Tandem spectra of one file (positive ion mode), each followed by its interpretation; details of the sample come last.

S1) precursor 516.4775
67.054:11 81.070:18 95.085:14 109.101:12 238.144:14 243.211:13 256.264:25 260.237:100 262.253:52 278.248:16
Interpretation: Probably Cer 34:3;O2, C34H63NO3, as [M+H-H2O]+. Confidence 0.73. Eluted at 1410 s.
Peak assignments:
278.248: C18H32NO+
262.253: C18H32N+
260.237: C18H30N+
256.264: C16H34NO+
243.211: C18H27+
109.101: C8H13+
95.085: C7H11+
81.070: C6H9+
67.054: C5H7+

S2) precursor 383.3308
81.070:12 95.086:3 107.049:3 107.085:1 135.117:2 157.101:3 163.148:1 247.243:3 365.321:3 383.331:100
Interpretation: Ion C27H43O+, likely [M+H]+ of C27H42O; structure open. Likely class: Steroids and steroid derivatives. Confidence 0.76. Eluted at 1431 s.
Possible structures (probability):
3,5-cholestadien-7-one, CC(C)CCCC(C)C1CCC2C3C(=O)C=C4C=CCCC4(C)C3CCC12C as [M+H]+ (0.51)
CC(C)CCCC(C)C1CCC2C3=CC=C4CC(=O)CCC4(C)C3CCC21C as [M+H]+ (0.13)
7-Oxocholesterol, CC(C)CCCC(C)C1CCC2C3C(=O)C=C4CC(O)CCC4(C)C3CCC12C as [M+H-H2O]+ (0.04)
CC(C)CCCC(C)C1CCC2C3C(C=O)=C4C=CCCC4(C)C3CCC12C as [M+H]+ (0.04)
none of these (0.28)
Peak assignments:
383.331: C27H43O+ precursor
247.243: C18H31+
163.148: C12H19+
157.101: C12H13+
135.117: C10H15+
107.085: C8H11+
107.049: C7H7O+
95.086: C7H11+
81.070: C6H9+

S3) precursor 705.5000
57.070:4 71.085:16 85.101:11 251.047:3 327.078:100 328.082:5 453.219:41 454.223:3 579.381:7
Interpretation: Tentative composition C45H70O4P+. Confidence 0.67. Eluted at 1425 s.
Possible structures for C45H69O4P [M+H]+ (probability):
tris(2-nonylphenyl) phosphate, CCCCCCCCCc1ccccc1OP(=O)(Oc1ccccc1CCCCCCCCC)Oc1ccccc1CCCCCCCCC (0.09)
tris[2-(7-methyloctyl)phenyl] phosphate, CC(C)CCCCCCc1ccccc1OP(=O)(Oc1ccccc1CCCCCCC(C)C)Oc1ccccc1CCCCCCC(C)C (0.07)
tris(4-nonylphenyl) phosphate, CCCCCCCCCc1ccc(OP(=O)(Oc2ccc(CCCCCCCCC)cc2)Oc2ccc(CCCCCCCCC)cc2)cc1 (0.07)
CCCCCCC(C)(C)c1ccc(OP(=O)(Oc2ccc(C(C)(C)CCCCCC)cc2)Oc2ccc(C(C)(C)CCCCCC)cc2)cc1 (in silico) (0.04)
none of these (0.73)
Peak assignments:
453.219: C27H34O4P+
327.078: C18H16O4P+
85.101: C6H13+
71.085: C5H11+

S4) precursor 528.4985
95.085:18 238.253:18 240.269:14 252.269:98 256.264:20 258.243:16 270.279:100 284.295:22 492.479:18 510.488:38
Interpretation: Ion C32H66NO4+, likely [M+H]+ of C32H65NO4; structure open. Likely class: Sphingolipids. Confidence 0.99. Eluted at 1384 s.
Peak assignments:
510.488: C32H64NO3+ (loss of H2O)
492.479: C32H62NO2+ (loss of 2 H2O)
284.295: C18H38NO+
270.279: C17H36NO+
258.243: C15H32NO2+
256.264: C16H34NO+
252.269: C17H34N+
240.269: C16H34N+
238.253: C16H32N+
95.085: C7H11+

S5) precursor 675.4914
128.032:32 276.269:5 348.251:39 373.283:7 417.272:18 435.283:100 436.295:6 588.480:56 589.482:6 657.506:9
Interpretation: Ion C37H68N2NaO7+, likely [M+Na]+ of C37H68N2O7; structure open. Likely class: Carboxylic acids and derivatives. Confidence 0.88. Eluted at 1392 s.
Possible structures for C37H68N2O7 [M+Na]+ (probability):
CC(C)CCCCCCCC=CCCC(=O)OC(CCCCCCCCCCCC(C)C)CC(=O)NCC(=O)NC(CO)C(=O)O (0.45)
CCCCCC=CCCCCCCCC(=O)OC(CCCCCCCC)CCCCCCCC(=O)NCC(=O)NC(CO)C(=O)O (0.10)
CCCCCC=CCCCCCCCC(=O)OC(CCCCCCC)CCCCCCCCC(=O)NCC(=O)NC(CO)C(=O)O (in silico) (0.03)
none of these (0.42)
Peak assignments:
435.283: C22H40N2NaO5+
417.272: C22H38N2NaO4+
373.283: C21H38N2NaO2+
348.251: C19H35NNaO3+
276.269: C19H34N+
128.032: C3H7NNaO3+

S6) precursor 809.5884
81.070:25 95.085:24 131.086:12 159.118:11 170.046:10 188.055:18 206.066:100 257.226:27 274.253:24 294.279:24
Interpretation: Small ions: 131.086 C10H11+, 95.085 C7H11+, 81.070 C6H9+. Formula: undetermined. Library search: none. Eluted at 1494 s.

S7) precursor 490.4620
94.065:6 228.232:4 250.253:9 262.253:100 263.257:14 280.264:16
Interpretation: Ion C32H60NO2+, likely [M+H-H2O]+ of C32H61NO3; structure open. Confidence 0.85. Eluted at 1389 s.
Peak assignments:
280.264: C18H34NO+
262.253: C18H32N+
250.253: C17H32N+
94.065: C6H8N+

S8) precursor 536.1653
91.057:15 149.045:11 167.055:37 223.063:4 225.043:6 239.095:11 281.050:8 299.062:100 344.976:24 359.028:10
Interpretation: Reads as siloxane background ion. Confidence 0.95. Eluted at 1447 s.

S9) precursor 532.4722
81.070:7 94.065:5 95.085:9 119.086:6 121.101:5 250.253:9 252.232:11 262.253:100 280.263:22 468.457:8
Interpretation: Tentatively the lipid Cer 34:4;O2 (C34H61NO3, [M+H]+). Confidence 0.57. Eluted at 1383 s.
Peak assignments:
468.457: C33H58N+ (loss of CH2O2 + H2O)
280.263: C18H34NO+
262.253: C18H32N+
252.232: C16H30NO+
250.253: C17H32N+
121.101: C9H13+
119.086: C9H11+
95.085: C7H11+
94.065: C6H8N+
81.070: C6H9+

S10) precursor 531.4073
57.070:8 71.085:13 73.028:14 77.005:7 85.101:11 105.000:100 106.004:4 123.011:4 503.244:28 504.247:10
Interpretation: [M+H]+ of C30H58O5S; probably CCCCCCCCCCCCOC(=O)CCSCCC(=O)OCCCCCCC(O)CCCCC or a near isomer. Confidence 0.84. Eluted at 1393 s.
Possible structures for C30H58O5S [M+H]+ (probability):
Didodecyl 3,3'-sulphinylbispropionate, CCCCCCCCCCCCOC(=O)CC[S+]([O-])CCC(=O)OCCCCCCCCCCCC (0.30)
CCCCCCCCCCCCOC(=O)CCSCCC(=O)OCCCCCCC(O)CCCCC (0.05)
CCCCCCCCCCCCOC(=O)CCSCC(O)C(=O)OCCCCCCCCCCCC (0.04)
CC(C)CCCCCCCCCOC(=O)CC[S+]([O-])CCC(=O)OCCCCCCCCCC(C)C (in silico) (0.03)
CCCCCCCCCCCCOC(=O)CCSCCC(=O)OCCCCCCCCCCCCO (in silico) (0.03)
none of these (0.55)
Peak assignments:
123.011: C3H7O3S+
105.000: C3H5O2S+
85.101: C6H13+
77.005: C2H5OS+
73.028: C3H5O2+
71.085: C5H11+
57.070: C4H9+

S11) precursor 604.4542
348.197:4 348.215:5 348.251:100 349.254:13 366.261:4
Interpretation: Ion C34H63NNaO6+, likely [M+Na]+ of C34H63NO6; structure open. Confidence 0.83. Eluted at 1394 s.
Peak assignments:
366.261: C19H37NNaO4+
348.251: C19H35NNaO3+
348.215: C18H31NNaO4+

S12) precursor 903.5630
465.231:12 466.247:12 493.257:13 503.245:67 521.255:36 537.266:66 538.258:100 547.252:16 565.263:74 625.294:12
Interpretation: [M+H]+ of C55H74N4O7; a weak lead is C=Cc1c(C)c2cc3nc(c4c5nc(cc6[nH]c(cc1[nH]2)c(C)c6CC)C(C)=C5C(=O)OC4(O)C(=O)OC)C(CCC(=O)OCC=C(C)CCCC(C)CCCC(C)CCCC(C)C)C3C or something close to it. This scan alone may not settle the call. Confidence 0.55. Eluted at 1472 s.
Possible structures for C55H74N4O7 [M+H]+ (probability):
C=Cc1c(C)c2cc3nc(c4c5nc(cc6[nH]c(cc1[nH]2)c(C)c6CC)C(C)=C5C(=O)OC4(O)C(=O)OC)C(CCC(=O)OCC=C(C)CCCC(C)CCCC(C)CCCC(C)C)C3C (0.55)
none of these (0.45)
Peak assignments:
538.258: C34H36NO5+
537.266: C38H35NO2+•
521.255: C32H33N4O3+
503.245: C32H31N4O2+
493.257: C30H37O6+
466.247: C27H34N2O5+•
465.231: C31H31NO3+•

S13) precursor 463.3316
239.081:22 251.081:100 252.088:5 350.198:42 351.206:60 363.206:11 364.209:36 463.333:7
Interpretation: [M+H]+ of C30H42N2O2; a weak lead is 1,4-bis(octylamino)anthracene-9,10-dione, CCCCCCCCNc1ccc(NCCCCCCCC)c2c1C(=O)c1ccccc1C2=O or something close to it. Likely class: Anthracenes. Confidence 0.53. Eluted at 1435 s.
Possible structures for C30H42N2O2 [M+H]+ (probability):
1,4-bis(octylamino)anthracene-9,10-dione, CCCCCCCCNc1ccc(NCCCCCCCC)c2c1C(=O)c1ccccc1C2=O (0.26)
1,4-bis(2-ethylhexylamino)anthracene-9,10-dione, CCCCC(CC)CNc1ccc(NCC(CC)CCCC)c2c1C(=O)c1ccccc1C2=O (0.26)
none of these (0.48)
Peak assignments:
463.333: C30H43N2O2+ precursor
363.206: C23H27N2O2+
351.206: C22H27N2O2+
350.198: C22H26N2O2+•
251.081: C15H11N2O2+
239.081: C14H11N2O2+

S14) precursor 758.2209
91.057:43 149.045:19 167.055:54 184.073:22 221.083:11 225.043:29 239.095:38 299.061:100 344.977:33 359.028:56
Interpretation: Reads as siloxane background ion. Confidence 0.95. Eluted at 1438 s.

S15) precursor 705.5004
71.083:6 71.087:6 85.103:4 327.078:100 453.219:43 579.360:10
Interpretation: Tentative composition C45H70O4P+. Confidence 0.67. Eluted at 1396 s.
Possible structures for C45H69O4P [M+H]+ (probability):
tris(2-nonylphenyl) phosphate, CCCCCCCCCc1ccccc1OP(=O)(Oc1ccccc1CCCCCCCCC)Oc1ccccc1CCCCCCCCC (0.09)
tris[2-(7-methyloctyl)phenyl] phosphate, CC(C)CCCCCCc1ccccc1OP(=O)(Oc1ccccc1CCCCCCC(C)C)Oc1ccccc1CCCCCCC(C)C (0.07)
tris(4-nonylphenyl) phosphate, CCCCCCCCCc1ccc(OP(=O)(Oc2ccc(CCCCCCCCC)cc2)Oc2ccc(CCCCCCCCC)cc2)cc1 (0.07)
CCCCCCC(C)(C)c1ccc(OP(=O)(Oc2ccc(C(C)(C)CCCCCC)cc2)Oc2ccc(C(C)(C)CCCCCC)cc2)cc1 (in silico) (0.04)
none of these (0.73)
Peak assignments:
579.360: C36H52O4P+
453.219: C27H34O4P+
327.078: C18H16O4P+

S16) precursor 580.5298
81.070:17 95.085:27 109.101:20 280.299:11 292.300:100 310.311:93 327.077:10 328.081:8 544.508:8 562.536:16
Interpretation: Probably Cer 36:2;O3, C36H69NO4, as [M+H]+. Confidence 0.76. Eluted at 1410 s.
Peak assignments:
544.508: C36H66NO2+ (loss of 2 H2O)
310.311: C20H40NO+
292.300: C20H38N+
280.299: C19H38N+
109.101: C8H13+
95.085: C7H11+
81.070: C6H9+

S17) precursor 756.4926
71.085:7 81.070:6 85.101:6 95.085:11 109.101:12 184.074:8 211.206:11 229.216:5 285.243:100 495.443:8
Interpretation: Probably SQDG 28:0, C37H70O12S, as [M+NH4]+. Confidence 0.85. Eluted at 1457 s.
Peak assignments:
285.243: C17H33O3+
229.216: C14H29O2+
211.206: C14H27O+
109.101: C8H13+
95.085: C7H11+
85.101: C6H13+
81.070: C6H9+
71.085: C5H11+

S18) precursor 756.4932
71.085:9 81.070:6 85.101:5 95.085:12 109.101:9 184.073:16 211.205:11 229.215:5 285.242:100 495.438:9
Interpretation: Probably SQDG 28:0, C37H70O12S, as [M+NH4]+. Confidence 0.85. Eluted at 1430 s.
Peak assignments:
285.242: C17H33O3+
229.215: C14H29O2+
211.205: C14H27O+
184.073: C9H12O4+•
109.101: C8H13+
95.085: C7H11+
85.101: C6H13+
81.070: C6H9+
71.085: C5H11+

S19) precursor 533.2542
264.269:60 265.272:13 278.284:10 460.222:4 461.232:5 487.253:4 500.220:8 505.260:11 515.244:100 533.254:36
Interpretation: Tentative composition C33H33N4O3+. Confidence 0.69. Eluted at 1442 s.
Possible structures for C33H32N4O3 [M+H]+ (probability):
C=CC1=C(C)C2=NC1=CC1=NC(=CC3=C(C)C4=C(O)C5(O)C(=O)CCC6C(=C5C4=N3)NC(=C2)C6C)C(CC)=C1C (0.13)
none of these (0.87)
Peak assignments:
533.254: C33H33N4O3+ precursor
515.244: C33H31N4O2+ (loss of H2O)
505.260: C32H33N4O2+ (loss of CO)

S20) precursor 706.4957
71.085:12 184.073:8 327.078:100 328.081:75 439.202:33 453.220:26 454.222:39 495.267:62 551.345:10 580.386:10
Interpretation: Small ions: 71.085 C5H11+. Formula: undetermined. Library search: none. Eluted at 1380 s.

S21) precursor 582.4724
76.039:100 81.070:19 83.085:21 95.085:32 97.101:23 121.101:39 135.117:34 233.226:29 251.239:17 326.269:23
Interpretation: Ion C34H64NO6+, likely [M+H]+ of C34H63NO6; structure open. Likely class: Carboxylic acids and derivatives. Confidence 0.89. Eluted at 1382 s.
Peak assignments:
326.269: C19H36NO3+
233.226: C17H29+
135.117: C10H15+
121.101: C9H13+
97.101: C7H13+
95.085: C7H11+
83.085: C6H11+
81.070: C6H9+
76.039: C2H6NO2+

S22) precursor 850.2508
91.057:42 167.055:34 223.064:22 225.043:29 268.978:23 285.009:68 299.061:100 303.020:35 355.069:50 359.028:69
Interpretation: Reads as siloxane background ion. Confidence 0.95. Eluted at 1417 s.

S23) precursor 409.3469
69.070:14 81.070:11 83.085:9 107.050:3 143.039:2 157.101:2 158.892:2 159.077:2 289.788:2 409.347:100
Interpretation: Ion C29H45O+, likely [M+H]+ of C29H44O; structure open. Likely class: Steroids and steroid derivatives. This scan alone may not settle the call. Confidence 0.70. Eluted at 1455 s.
Possible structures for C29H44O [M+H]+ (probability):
CCC(C=CC(C)C1CCC2C3C(=O)C=C4C=CCCC4(C)C3CCC12C)C(C)C (0.07)
CCC(C=CC(C)C1CCC2C3CC(=O)C4=CC=CCC4(C)C3CCC12C)C(C)C (0.04)
none of these (0.89)
Peak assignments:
409.347: C29H45O+ precursor
157.101: C12H13+
107.050: C7H7O+
83.085: C6H11+
81.070: C6H9+
69.070: C5H9+

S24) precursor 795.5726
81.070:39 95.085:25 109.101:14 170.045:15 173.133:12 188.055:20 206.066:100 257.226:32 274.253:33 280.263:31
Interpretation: Small ions: 173.133 C13H17+, 170.045 C7H8NO4+, 109.101 C8H13+, 95.085 C7H11+, 81.070 C6H9+. Formula: undetermined. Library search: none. Eluted at 1493 s.

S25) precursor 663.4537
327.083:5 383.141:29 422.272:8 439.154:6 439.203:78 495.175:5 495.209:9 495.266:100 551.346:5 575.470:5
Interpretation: Formula: undetermined. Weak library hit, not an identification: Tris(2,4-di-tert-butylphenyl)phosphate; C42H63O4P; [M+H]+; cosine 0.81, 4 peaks. Eluted at 1374 s.

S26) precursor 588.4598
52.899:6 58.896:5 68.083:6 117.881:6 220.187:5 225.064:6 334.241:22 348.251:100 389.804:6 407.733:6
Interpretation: Ion C34H63NNaO5+, likely [M+Na]+ of C34H63NO5; structure open. Likely class: Carboxylic acids and derivatives. This scan alone may not settle the call. Confidence 0.92. Eluted at 1453 s.
Possible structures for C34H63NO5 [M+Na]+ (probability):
CC(C)CCCCCCCC=CCCC(=O)OC(CCCCCCCCCCCC(C)C)CC(=O)NCC(=O)O (0.28)
CCCCCC=CCCCCCCCC(=O)OC(CCCCCCCC)CCCCCCCC(=O)NCC(=O)O (0.13)
2-[9-[(Z)-tetradec-9-enoyl]oxyoctadecanoylamino]acetic acid, CCCCC=CCCCCCCCC(=O)OC(CCCCCCCCC)CCCCCCCC(=O)NCC(=O)O (0.03)
none of these (0.56)
Peak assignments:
348.251: C19H35NNaO3+

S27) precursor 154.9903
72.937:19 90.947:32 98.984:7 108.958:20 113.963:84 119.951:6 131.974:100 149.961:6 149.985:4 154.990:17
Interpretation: Reads as inorganic or metal-containing ion. Confidence 0.80. Eluted at 1497 s.

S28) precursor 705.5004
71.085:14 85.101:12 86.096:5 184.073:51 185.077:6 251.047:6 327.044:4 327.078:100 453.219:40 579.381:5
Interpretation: Small ions: 85.101 C6H13+, 71.085 C5H11+. Formula: undetermined. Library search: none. Eluted at 1446 s.

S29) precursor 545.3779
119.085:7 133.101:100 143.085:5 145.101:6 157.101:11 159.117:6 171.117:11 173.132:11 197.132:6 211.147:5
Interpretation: Ion C40H49O+, likely [M+H]+ of C40H48O; structure open. Confidence 0.75. Eluted at 1377 s.
Peak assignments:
211.147: C16H19+
197.132: C15H17+
173.132: C13H17+
171.117: C13H15+
159.117: C12H15+
157.101: C12H13+
145.101: C11H13+
143.085: C11H11+
133.101: C10H13+
119.085: C9H11+

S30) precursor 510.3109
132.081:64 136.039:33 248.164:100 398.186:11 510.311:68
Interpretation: [M+H]+ of C33H39N3O2, probably Cyasorb, CCCCCCCCOc1ccc(-c2nc(-c3ccc(C)cc3C)nc(-c3ccc(C)cc3C)n2)c(O)c1. Confidence 0.82. Eluted at 1476 s.
Possible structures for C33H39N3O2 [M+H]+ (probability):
Cyasorb, CCCCCCCCOc1ccc(-c2nc(-c3ccc(C)cc3C)nc(-c3ccc(C)cc3C)n2)c(O)c1 (0.82)
CCCCC(CC)COc1ccc(-c2nc(-c3ccc(C)cc3C)nc(-c3ccc(C)cc3C)n2)c(O)c1 (0.03)
none of these (0.15)
Peak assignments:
510.311: C33H40N3O2+ precursor
398.186: C25H24N3O2+
248.164: C15H22NO2+
136.039: C7H6NO2+
132.081: C9H10N+

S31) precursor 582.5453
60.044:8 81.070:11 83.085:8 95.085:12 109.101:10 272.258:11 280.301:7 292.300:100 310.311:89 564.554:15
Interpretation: Ion C36H72NO4+, likely [M+H]+ of C36H71NO4; structure open. Confidence 0.97. Eluted at 1467 s.
Peak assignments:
310.311: C20H40NO+
292.300: C20H38N+
272.258: C16H34NO2+
109.101: C8H13+
95.085: C7H11+
83.085: C6H11+
81.070: C6H9+
60.044: C2H6NO+

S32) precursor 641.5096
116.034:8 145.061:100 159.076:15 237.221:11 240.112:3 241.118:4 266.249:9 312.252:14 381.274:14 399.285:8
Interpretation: Ion C36H69N2O7+, likely [M+H]+ of C36H68N2O7; structure open. Confidence 0.98. Eluted at 1403 s.
Possible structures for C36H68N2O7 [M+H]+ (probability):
NAGlySer 15:0/16:0, CCCCCCCCCCCCCCC(=O)OC(CCCCCCCC)CCCCCCC(=O)NCC(=O)NC(CO)C(=O)O (0.16)
CC(C)CCCCCCCCCCCC(=O)OC(CCCCCCCCCCC(C)C)CC(=O)NCC(=O)NC(CO)C(=O)O (0.15)
Topostin D (D640), CCCCCCCCCCCCCC(CC(=O)NCC(=O)NC(CO)C(=O)O)OC(=O)CCCCCCCCCCCC(C)C (0.09)
none of these (0.60)
Peak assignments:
399.285: C21H39N2O5+
381.274: C21H37N2O4+
312.252: C18H34NO3+
241.118: C11H17N2O4+
237.221: C16H29O+
159.076: C6H11N2O3+
145.061: C5H9N2O3+
116.034: C4H6NO3+

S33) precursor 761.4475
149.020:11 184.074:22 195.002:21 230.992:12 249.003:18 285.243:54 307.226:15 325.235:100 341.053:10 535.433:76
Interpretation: Ion C37H70NaO12S+, likely [M+Na]+ of C37H70O12S; structure open. Confidence 0.73. Eluted at 1489 s.
Peak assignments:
535.433: C31H60NaO5+
341.053: C11H17O10S+
325.235: C17H34NaO4+
307.226: C19H31O3+
285.243: C17H33O3+
184.074: C9H12O4+•
149.020: C6H6NaO3+

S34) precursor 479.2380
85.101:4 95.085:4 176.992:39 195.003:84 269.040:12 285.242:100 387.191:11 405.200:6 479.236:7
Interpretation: Tentatively the lipid LPG 14:0 (C20H41O9P, [M+Na]+). Confidence 0.58. Eluted at 1492 s.
Peak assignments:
479.236: C20H41NaO9P+ precursor
405.200: C17H35NaO7P+ (loss of C3H6O2)
387.191: C17H33NaO6P+ (loss of C3H8O3)
285.242: C17H33O3+
269.040: C6H15NaO8P+
195.003: C3H9NaO6P+
176.992: C3H7NaO5P+

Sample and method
Source given for the study: environmental samples
Instrument: Q Exactive
Study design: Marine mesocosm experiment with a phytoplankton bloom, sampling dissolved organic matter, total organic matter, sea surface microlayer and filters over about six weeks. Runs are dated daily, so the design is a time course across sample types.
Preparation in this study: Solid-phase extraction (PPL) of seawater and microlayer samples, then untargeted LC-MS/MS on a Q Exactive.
Setting: seaspray mesocosm
Material: total organic matter
Extract: solid-phase extraction (PPL)
Dataset: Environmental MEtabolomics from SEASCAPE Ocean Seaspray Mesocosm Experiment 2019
